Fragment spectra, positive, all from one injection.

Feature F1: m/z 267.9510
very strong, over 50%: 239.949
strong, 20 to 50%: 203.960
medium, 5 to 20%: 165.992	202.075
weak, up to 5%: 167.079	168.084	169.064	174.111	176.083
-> Likely inorganic or metal-containing ion. This scan alone may not settle the call. Estimated probability 0.77. RT = 3.3 min CE 35.

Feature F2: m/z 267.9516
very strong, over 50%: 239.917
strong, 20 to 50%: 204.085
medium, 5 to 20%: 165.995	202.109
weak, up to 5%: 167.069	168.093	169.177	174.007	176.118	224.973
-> Likely inorganic or metal-containing ion. This scan alone may not settle the call. Estimated probability 0.78. RT = 3.2 min CE 35.

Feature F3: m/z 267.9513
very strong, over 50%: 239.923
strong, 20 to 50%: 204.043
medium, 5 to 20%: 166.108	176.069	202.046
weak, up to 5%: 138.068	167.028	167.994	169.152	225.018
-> Likely inorganic or metal-containing ion. This scan alone may not settle the call. Estimated probability 0.78. RT = 3.3 min CE 35.

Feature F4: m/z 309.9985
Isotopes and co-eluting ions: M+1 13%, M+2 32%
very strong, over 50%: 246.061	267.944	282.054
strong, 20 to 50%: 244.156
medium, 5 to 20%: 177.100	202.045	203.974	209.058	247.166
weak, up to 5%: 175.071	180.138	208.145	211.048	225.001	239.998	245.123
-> Likely inorganic or metal-containing ion. This scan alone may not settle the call. Estimated probability 0.78. RT = 3.3 min CE 35.

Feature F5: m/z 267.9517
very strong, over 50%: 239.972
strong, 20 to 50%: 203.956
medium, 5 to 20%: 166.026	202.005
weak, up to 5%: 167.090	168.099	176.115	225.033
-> Likely inorganic or metal-containing ion. This scan alone may not settle the call. Estimated probability 0.76. RT = 3.3 min CE 35.

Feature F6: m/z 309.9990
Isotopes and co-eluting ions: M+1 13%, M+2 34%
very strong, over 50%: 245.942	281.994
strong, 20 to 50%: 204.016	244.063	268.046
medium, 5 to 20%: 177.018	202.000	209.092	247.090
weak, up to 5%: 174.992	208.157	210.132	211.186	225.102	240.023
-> Likely inorganic or metal-containing ion. This scan alone may not settle the call. Estimated probability 0.78. RT = 3.3 min CE 35.

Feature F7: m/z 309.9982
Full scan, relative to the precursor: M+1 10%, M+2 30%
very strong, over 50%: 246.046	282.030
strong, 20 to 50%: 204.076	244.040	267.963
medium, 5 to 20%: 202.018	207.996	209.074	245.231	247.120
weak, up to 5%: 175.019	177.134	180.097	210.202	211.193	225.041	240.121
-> Likely inorganic or metal-containing ion. This scan alone may not settle the call. Estimated probability 0.78. RT = 3.2 min CE 35.

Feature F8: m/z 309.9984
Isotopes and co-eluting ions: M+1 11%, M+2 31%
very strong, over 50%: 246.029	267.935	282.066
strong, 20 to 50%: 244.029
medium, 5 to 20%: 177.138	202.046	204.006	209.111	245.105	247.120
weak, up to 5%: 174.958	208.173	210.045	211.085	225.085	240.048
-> Likely inorganic or metal-containing ion. This scan alone may not settle the call. Estimated probability 0.78. RT = 3.3 min CE 35.

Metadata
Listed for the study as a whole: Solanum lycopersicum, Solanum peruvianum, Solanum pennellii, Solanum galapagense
Mass spectrometer: LTQ-FT (Thermo Fisher Scientific)
Sample: cultivar: LA1589; tissue: fruit; organism: Solanum pimpinellifolium
Data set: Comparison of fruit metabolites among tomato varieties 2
